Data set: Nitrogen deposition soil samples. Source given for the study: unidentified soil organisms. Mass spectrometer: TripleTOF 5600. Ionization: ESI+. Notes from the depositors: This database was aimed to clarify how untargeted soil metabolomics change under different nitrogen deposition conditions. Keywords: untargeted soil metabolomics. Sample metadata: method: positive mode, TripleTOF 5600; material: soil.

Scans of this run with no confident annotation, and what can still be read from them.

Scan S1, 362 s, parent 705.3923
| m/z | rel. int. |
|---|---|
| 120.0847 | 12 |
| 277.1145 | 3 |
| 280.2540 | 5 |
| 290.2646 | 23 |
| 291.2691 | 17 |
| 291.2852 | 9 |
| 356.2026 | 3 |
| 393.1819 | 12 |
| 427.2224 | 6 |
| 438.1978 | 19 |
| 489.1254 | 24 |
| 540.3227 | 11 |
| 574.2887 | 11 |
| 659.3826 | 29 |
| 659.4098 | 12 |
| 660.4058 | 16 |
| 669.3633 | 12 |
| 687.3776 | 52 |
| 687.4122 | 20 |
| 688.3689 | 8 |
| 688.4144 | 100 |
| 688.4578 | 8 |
Mass differences fit H2O to 687.3776, CH2O2 to 659.3826.

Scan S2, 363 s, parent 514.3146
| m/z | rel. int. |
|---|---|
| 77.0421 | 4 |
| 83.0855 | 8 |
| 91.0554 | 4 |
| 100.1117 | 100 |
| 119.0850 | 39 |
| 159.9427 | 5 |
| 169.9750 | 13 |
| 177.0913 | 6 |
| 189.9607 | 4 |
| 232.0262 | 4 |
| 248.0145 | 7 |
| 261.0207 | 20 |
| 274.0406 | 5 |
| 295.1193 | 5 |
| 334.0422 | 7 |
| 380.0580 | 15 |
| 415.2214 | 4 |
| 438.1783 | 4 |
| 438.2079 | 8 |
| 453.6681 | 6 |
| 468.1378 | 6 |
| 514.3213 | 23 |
Ion formula probably C30H44NO6+. This scan alone may not settle the call. (p = 0.79).
Fragment ions: 514.3213 = C30H44NO6+ (precursor); 295.1193 = C15H19O6+; 177.0913 = C11H13O2+; 119.0850 = C9H11+; 100.1117 = C6H14N+; 83.0855 = C6H11+

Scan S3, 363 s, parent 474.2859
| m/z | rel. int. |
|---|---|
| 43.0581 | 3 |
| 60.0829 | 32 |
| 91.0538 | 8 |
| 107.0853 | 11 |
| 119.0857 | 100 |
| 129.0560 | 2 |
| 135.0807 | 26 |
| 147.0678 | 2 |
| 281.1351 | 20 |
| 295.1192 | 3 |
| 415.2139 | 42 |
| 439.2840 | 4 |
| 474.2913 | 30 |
Ion formula probably C27H40NO6+. Another ion of the same compound would help confirm this. (p = 0.65).
Fragment ions: 415.2139 = C24H31O6+ (loss of C3H9N); 135.0807 = C9H11O+; 119.0857 = C9H11+; 107.0853 = C8H11+; 91.0538 = C7H7+

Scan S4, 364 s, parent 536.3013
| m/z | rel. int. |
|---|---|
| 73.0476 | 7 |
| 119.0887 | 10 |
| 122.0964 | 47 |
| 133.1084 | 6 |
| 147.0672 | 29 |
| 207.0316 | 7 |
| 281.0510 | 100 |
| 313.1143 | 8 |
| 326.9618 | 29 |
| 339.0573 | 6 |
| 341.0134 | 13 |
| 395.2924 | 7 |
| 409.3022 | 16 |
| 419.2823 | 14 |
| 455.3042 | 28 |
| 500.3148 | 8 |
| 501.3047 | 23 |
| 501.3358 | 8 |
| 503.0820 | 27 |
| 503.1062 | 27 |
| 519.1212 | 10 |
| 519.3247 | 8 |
Ion formula probably C30H43NNaO6+. Another ion of the same compound would help confirm this. Much of the strong signal is not assigned to this ion.

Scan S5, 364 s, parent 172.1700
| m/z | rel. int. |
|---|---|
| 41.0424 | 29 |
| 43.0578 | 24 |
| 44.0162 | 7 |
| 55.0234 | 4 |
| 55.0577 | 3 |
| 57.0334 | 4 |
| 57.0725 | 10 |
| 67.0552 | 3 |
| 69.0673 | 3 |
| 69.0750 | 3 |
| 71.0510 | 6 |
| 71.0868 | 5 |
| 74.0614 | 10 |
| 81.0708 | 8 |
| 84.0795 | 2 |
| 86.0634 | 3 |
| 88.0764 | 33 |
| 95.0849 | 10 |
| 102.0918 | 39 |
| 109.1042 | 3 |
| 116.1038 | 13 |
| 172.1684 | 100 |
Small ions: 88.0764 C4H10NO+, 84.0795 C5H10N+, 74.0614 C3H8NO+, 71.0868 C5H11+, 57.0334 C3H5O+.

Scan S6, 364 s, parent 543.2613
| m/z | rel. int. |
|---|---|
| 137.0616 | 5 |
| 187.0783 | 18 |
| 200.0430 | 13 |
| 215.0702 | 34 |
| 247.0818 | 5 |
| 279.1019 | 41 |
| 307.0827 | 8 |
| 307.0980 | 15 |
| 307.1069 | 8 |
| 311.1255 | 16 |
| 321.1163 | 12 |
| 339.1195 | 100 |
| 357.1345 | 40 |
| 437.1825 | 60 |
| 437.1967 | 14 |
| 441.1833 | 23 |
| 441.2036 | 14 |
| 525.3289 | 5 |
Ion formula probably C30H39O9+. This scan alone may not settle the call. (p = 0.77).
Fragment ions: 441.2036 = C29H29O4+ (loss of CH10O5); 437.1967 = C26H29O6+ (loss of C4H10O3); 437.1825 = C22H29O9+ (loss of C8H10); 357.1345 = C20H21O6+ (loss of C10H18O3); 339.1195 = C20H19O5+; 321.1163 = C13H21O9+; 311.1255 = C19H19O4+; 307.0980 = C19H15O4+; 307.0827 = C15H15O7+; 279.1019 = C18H15O3+; 247.0818 = C10H15O7+; 215.0702 = C13H11O3+

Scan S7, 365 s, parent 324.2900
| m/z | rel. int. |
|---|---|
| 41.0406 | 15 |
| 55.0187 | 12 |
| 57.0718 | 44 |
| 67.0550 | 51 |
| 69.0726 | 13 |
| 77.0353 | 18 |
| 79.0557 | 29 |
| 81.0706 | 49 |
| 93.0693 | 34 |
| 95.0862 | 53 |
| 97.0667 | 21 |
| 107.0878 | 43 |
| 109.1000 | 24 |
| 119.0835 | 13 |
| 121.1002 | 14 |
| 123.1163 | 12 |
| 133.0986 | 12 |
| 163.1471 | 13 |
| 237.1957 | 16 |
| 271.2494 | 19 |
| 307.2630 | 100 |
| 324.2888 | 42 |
Ion C20H38NO2+, likely [M+NH4]+ of C20H34O2; structure open. (p = 0.82).
Fragment ions: 324.2888 = C20H38NO2+ (precursor); 307.2630 = C20H35O2+ (loss of NH3); 163.1471 = C12H19+ (loss of C8H19NO2); 123.1163 = C9H15+; 121.1002 = C9H13+; 109.1000 = C8H13+; 95.0862 = C7H11+; 93.0693 = C7H9+; 81.0706 = C6H9+; 79.0557 = C6H7+; 67.0550 = C5H7+; 55.0187 = C3H3O+

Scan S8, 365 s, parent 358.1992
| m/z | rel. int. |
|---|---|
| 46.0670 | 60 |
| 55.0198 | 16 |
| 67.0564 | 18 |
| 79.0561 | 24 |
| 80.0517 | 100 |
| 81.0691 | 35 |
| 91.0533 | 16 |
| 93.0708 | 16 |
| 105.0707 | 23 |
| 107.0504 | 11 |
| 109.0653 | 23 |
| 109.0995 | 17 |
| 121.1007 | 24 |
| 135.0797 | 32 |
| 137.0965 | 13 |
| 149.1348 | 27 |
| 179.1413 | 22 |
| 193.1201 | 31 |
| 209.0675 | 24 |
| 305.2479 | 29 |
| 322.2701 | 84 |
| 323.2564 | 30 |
Ion formula probably C21H28NO4+. This scan alone may not settle the call. Much of the strong signal is not assigned to this ion.

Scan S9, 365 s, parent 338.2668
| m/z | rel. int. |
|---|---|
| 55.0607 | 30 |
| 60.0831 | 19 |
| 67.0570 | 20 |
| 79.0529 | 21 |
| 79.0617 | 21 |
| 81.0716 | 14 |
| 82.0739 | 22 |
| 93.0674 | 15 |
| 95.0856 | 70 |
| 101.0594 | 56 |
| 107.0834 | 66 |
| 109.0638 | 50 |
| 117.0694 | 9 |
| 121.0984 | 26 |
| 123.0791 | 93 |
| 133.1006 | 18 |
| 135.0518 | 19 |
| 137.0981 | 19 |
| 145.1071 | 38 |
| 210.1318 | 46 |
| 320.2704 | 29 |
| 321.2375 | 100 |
Small ions: 145.1071 C5H13N4O+, 95.0856 C7H11+.

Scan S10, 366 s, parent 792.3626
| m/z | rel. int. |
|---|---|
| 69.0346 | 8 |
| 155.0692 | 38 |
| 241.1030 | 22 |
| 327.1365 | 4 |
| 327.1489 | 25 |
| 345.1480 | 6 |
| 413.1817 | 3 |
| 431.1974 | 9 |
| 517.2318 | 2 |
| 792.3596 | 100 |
Ion formula probably C36H58NO18+. This scan alone may not settle the call. (p = 0.80).
Fragment ions: 792.3596 = C36H58NO18+ (precursor); 517.2318 = C24H37O12+; 431.1974 = C31H27O2+; 413.1817 = C20H29O9+; 345.1480 = C23H21O3+; 327.1365 = C23H19O2+; 241.1030 = C19H13+; 155.0692 = C8H11O3+; 69.0346 = C4H5O+

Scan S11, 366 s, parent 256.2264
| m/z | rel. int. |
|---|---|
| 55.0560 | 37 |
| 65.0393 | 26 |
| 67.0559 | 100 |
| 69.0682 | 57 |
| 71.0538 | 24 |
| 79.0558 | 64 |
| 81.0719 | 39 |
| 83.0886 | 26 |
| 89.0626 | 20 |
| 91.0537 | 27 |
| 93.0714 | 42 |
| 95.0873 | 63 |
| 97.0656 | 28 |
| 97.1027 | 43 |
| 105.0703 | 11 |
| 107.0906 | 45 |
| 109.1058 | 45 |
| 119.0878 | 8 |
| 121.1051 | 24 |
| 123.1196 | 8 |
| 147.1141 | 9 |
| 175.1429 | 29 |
The ion is C15H30NO2+. This scan alone may not settle the call. Much of the strong signal is not assigned to this ion.

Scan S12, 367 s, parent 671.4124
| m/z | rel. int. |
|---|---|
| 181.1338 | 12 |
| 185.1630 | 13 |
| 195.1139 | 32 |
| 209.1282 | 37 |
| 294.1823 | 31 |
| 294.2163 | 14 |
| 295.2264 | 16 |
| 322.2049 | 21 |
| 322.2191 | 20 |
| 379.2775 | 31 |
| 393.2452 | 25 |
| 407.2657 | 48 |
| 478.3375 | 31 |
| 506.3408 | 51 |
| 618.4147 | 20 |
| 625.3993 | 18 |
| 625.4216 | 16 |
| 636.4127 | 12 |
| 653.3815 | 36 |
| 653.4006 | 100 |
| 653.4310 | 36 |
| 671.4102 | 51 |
Ion C35H55N6O7+, likely [M+H]+ of C35H54N6O7; structure open. This scan alone may not settle the call. (p = 0.70).
Fragment ions: 671.4102 = C35H55N6O7+ (precursor); 653.4006 = C35H53N6O6+ (loss of H2O); 478.3375 = C25H44N5O4+ (loss of C10H11NO3); 322.2049 = C19H24N5+; 294.2163 = C16H28N3O2+; 209.1282 = C11H17N2O2+; 195.1139 = C10H15N2O2+; 181.1338 = C10H17N2O+

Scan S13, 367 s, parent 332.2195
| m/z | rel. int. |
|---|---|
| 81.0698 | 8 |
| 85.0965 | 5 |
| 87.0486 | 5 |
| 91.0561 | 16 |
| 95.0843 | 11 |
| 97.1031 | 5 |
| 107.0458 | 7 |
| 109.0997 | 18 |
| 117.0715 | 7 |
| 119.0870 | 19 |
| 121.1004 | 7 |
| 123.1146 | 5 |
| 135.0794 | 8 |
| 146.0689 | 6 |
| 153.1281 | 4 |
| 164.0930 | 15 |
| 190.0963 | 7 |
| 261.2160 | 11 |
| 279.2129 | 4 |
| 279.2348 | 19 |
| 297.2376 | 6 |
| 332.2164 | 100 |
The ion is C18H31NNaO3+. Another ion of the same compound would help confirm this. (p = 0.97).
Fragment ions: 332.2164 = C18H31NNaO3+ (precursor); 153.1281 = C10H17O+ (loss of C8H14NNaO2); 121.1004 = C9H13+; 119.0870 = C9H11+; 107.0458 = C5H8NaO+; 81.0698 = C6H9+

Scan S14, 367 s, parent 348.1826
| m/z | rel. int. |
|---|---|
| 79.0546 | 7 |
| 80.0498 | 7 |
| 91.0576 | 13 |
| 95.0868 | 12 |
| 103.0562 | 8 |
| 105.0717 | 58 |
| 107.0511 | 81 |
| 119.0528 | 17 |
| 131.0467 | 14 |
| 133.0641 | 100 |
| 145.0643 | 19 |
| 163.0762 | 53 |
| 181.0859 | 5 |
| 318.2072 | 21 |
The ion is C19H26NO5+. This scan alone may not settle the call.

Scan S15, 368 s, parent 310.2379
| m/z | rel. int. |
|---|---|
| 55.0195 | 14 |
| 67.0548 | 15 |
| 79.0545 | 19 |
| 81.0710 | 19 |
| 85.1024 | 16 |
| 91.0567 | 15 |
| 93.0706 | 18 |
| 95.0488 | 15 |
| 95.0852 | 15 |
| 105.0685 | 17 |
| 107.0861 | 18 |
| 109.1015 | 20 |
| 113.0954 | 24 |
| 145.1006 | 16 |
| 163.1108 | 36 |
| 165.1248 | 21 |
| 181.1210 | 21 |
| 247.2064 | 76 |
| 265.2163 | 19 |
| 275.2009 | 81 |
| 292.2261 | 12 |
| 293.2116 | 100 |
Tentatively the lipid FA 18:3;O2 amide (C18H31NO3, [M+H]+). (p = 0.53).
Fragment ions: 293.2116 = C18H29O3+ (loss of NH3); 292.2261 = C18H30NO2+ (loss of H2O); 275.2009 = C18H27O2+ (loss of H2O + NH3); 265.2163 = C17H29O2+ (loss of CH3NO); 247.2064 = C17H27O+ (loss of CH5NO2); 181.1210 = C11H17O2+ (loss of C7H15NO); 163.1108 = C11H15O+ (loss of C7H17NO2); 145.1006 = C11H13+ (loss of C7H19NO3); 113.0954 = C7H13O+ (loss of C11H19NO2); 109.1015 = C8H13+; 107.0861 = C8H11+; 105.0685 = C8H9+; 95.0852 = C7H11+; 95.0488 = C6H7O+; 93.0706 = C7H9+; 85.1024 = C6H13+; 81.0710 = C6H9+; 79.0545 = C6H7+; 67.0548 = C5H7+

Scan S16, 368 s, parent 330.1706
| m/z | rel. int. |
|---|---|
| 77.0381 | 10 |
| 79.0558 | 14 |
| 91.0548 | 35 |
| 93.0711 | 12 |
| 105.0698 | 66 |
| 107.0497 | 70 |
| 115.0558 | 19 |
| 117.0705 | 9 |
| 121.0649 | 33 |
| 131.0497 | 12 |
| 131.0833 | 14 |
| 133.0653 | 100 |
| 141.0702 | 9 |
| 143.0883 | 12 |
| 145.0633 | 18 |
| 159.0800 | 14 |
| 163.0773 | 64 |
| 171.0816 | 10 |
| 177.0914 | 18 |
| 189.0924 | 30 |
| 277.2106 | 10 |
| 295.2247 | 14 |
[M+NH4]+ of C19H20O4; a weak lead is c1cc(OCC2CO2)ccc1Cc1ccc(OCC2CO2)cc1 or something close to it. (p = 0.55).
Fragment ions: 189.0924 = C12H13O2+ (loss of C7H11NO2); 177.0914 = C11H13O2+ (loss of C8H11NO2); 171.0816 = C12H11O+ (loss of C7H13NO3); 159.0800 = C11H11O+ (loss of C8H13NO3); 145.0633 = C10H9O+ (loss of C9H15NO3); 141.0702 = C11H9+ (loss of C8H15NO4); 133.0653 = C9H9O+ (loss of C10H15NO3); 131.0497 = C9H7O+ (loss of C10H17NO3); 121.0649 = C8H9O+; 117.0705 = C9H9+; 107.0497 = C7H7O+; 105.0698 = C8H9+; 93.0711 = C7H9+; 91.0548 = C7H7+; 77.0381 = C6H5+
Ranked candidates for C19H20O4 [M+NH4]+: c1cc(OCC2CO2)ccc1Cc1ccc(OCC2CO2)cc1: 0.30; c1ccc(OCC2CO2)c(Cc2ccccc2OCC2CO2)c1: 0.12; c1ccc(OCC2CO2)c(Cc2ccc(OCC3CO3)cc2)c1: 0.07; none of these: 0.51

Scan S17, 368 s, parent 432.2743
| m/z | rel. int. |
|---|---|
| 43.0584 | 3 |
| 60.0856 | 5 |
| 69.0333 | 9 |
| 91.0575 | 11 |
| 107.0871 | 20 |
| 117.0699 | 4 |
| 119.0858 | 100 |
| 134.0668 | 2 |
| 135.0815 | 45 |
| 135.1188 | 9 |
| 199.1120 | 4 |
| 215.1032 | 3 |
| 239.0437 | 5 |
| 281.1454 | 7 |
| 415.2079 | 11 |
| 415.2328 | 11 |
Ion formula probably C25H38NO5+. Another ion of the same compound would help confirm this. (p = 0.73).
Fragment ions: 135.0815 = C9H11O+; 119.0858 = C9H11+; 69.0333 = C4H5O+

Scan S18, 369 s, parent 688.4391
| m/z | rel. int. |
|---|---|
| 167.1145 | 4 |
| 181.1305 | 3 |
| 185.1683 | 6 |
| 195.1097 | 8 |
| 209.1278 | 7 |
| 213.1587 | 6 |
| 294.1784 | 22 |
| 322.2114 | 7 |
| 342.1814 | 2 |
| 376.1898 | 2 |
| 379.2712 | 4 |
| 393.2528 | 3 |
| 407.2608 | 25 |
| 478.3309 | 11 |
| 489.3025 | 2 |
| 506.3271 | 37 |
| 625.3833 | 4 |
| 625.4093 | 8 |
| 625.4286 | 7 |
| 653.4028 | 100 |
Ion formula probably C35H58N7O7+. Another ion of the same compound would help confirm this. (p = 0.80).
Fragment ions: 653.4028 = C35H53N6O6+ (loss of H2O + NH3); 625.4093 = C34H53N6O5+ (loss of CH5NO2); 213.1587 = C11H21N2O2+; 209.1278 = C11H17N2O2+; 195.1097 = C5H15N4O4+

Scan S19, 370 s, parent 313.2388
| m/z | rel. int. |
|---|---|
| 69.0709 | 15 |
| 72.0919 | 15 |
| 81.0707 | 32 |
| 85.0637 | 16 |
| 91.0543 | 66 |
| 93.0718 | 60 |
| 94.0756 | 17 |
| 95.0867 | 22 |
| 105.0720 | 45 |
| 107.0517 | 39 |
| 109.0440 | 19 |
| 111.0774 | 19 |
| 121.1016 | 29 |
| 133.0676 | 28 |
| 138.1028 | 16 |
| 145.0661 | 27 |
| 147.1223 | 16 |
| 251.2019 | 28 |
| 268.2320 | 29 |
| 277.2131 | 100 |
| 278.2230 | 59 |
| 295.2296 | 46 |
Ion formula probably C18H33O4+.

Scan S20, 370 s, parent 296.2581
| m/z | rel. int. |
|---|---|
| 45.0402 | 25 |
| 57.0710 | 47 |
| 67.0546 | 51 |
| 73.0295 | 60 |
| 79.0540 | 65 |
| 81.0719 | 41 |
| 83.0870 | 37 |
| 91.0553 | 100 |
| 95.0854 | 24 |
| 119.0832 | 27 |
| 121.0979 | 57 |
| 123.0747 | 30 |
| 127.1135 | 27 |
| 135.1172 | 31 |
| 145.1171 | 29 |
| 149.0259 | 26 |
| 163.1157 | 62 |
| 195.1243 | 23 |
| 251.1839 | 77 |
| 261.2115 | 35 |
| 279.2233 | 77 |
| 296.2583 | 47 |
The ion is C18H34NO2+. Much of the strong signal is not assigned to this ion.

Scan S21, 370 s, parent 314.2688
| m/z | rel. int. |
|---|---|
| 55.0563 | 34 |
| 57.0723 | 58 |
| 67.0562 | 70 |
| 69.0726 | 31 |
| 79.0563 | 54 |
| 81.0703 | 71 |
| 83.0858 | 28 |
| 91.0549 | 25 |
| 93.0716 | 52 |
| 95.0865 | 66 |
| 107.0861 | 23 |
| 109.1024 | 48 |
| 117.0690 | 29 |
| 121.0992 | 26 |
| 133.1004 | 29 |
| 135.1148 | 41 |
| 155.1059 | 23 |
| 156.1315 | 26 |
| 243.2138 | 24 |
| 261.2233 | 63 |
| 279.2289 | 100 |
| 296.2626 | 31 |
The ion is C18H36NO3+. This scan alone may not settle the call.

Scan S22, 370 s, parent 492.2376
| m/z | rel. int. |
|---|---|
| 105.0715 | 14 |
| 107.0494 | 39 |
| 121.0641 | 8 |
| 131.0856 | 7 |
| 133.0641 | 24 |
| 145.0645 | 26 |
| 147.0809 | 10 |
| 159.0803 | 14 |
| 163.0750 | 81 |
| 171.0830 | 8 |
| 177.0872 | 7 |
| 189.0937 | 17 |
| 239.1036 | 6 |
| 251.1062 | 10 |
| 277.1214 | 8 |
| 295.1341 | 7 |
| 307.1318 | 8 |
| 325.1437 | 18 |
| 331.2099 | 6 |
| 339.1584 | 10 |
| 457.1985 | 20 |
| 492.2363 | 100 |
Ion C29H34NO6+, likely [M+NH4]+ of C29H30O6; structure open. (p = 0.94).
Fragment ions: 492.2363 = C29H34NO6+ (precursor); 457.1985 = C29H29O5+ (loss of H2O + NH3); 339.1584 = C21H23O4+ (loss of C8H11NO2); 325.1437 = C20H21O4+ (loss of C9H13NO2); 307.1318 = C20H19O3+ (loss of C9H15NO3); 295.1341 = C19H19O3+ (loss of C10H15NO3); 277.1214 = C19H17O2+; 251.1062 = C17H15O2+; 163.0750 = C10H11O2+; 159.0803 = C11H11O+; 147.0809 = C10H11O+; 145.0645 = C10H9O+; 133.0641 = C9H9O+; 131.0856 = C10H11+; 121.0641 = C8H9O+; 107.0494 = C7H7O+
Ranked candidates for C29H30O6 [M+NH4]+: c1ccc(OCC2CO2)c(Cc2cccc(Cc3ccccc3OCC3CO3)c2OCC2CO2)c1: 0.09; CC(c1ccc(OCC2CO2)cc1)(c1ccc(OCC2CO2)cc1)c1ccc(OCC2CO2)cc1: 0.06; c1cc(OCC2CO2)ccc1Cc1ccc(Cc2ccc(OCC3CO3)cc2)c(OCC2CO2)c1: 0.04; none of these: 0.81
